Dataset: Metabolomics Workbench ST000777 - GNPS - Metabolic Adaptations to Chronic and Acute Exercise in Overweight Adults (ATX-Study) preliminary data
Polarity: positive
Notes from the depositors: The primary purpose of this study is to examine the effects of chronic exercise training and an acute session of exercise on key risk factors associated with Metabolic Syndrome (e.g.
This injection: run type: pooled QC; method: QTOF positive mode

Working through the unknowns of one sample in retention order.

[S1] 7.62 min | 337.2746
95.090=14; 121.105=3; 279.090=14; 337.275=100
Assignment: Composition C21H37O3+; not identified further. Possibly formed in the source.

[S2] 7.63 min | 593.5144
313.267=13; 313.285=8; 575.468=6; 575.504=100 C37H67O4+ (loss of H2O);
593.513=3 C37H69O5+ precursor
Assignment: Tentative composition C37H69O5+.

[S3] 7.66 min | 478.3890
88.113=81 C5H14N+; 461.289=9; 478.393=100 C29H52NO4+ precursor
Assignment: Tentative composition C29H52NO4+. (p = 0.63)

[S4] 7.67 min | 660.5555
81.070=1; 119.086=3; 135.113=2; 157.096=2;
159.123=4; 171.118=2; 175.148=2; 185.125=3;
189.164=2; 199.147=3; 201.167=3; 203.177=6;
243.214=3; 247.245=3; 265.261=4; 269.228=10 C20H29+;
287.242=13; 313.278=8; 339.292=75 C21H39O3+; 361.277=9;
377.281=2; 393.303=2; 625.524=100; 641.494=1;
643.531=59 C39H72NaO5+ (loss of NH3); 643.567=7; 660.555=73 C39H75NNaO5+ precursor
Assignment: Tentative composition C39H75NNaO5+. This ion alone may not settle the call. (p = 0.74)

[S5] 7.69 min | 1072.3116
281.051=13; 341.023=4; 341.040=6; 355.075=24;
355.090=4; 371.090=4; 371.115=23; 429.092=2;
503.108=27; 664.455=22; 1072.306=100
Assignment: Reads as siloxane background ion. This scan alone may not settle the call. (p = 0.91)

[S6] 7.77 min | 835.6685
612.607=1; 652.601=17 C42H79NNaO2+ (loss of C5H14NO4P); 776.592=26 C44H84NNaO6P+ (loss of C3H9N); 835.667=100 C47H93N2NaO6P+ precursor
Assignment: Likely the lipid SM 42:2;O2 (C47H93N2O6P, [M+Na]+). (p = 0.82)

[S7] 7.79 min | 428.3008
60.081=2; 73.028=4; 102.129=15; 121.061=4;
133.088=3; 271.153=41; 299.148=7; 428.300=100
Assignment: By mass alone: 102.129 C6H16N+, 73.028 C3H5O2+. No formula scored well. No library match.

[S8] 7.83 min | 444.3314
57.074=1; 73.029=1; 89.059=4; 125.000=1;
133.083=7; 165.095=2; 177.113=3; 185.117=4 C10H17O3+;
209.112=5; 233.186=8; 235.135=2; 277.211=4;
277.225=1; 315.180=49 C16H27O6+ (loss of C8H19N); 340.004=3; 371.219=3;
371.235=4; 399.223=9; 404.822=6; 405.304=1;
413.812=14; 414.318=7; 427.306=66 C24H43O6+ (loss of NH3); 427.359=3;
427.392=5; 444.331=100 C24H46NO6+ precursor
Assignment: Tentatively CC(C)(C)CC(C)(C)c1ccc(OCCOCCOCCOCCOCCO)cc1 (C24H42O6, [M+NH4]+). This scan alone may not settle the call. (p = 0.70).
Possible structures for C24H42O6 [M+NH4]+ (probability): CC(C)(C)CC(C)(C)c1ccc(OCCOCCOCCOCCOCCO)cc1 0.70; CCCCCC(C)(C)c1ccc(OCCOCCOCCOCCOCCO)cc1 0.03; other 0.27
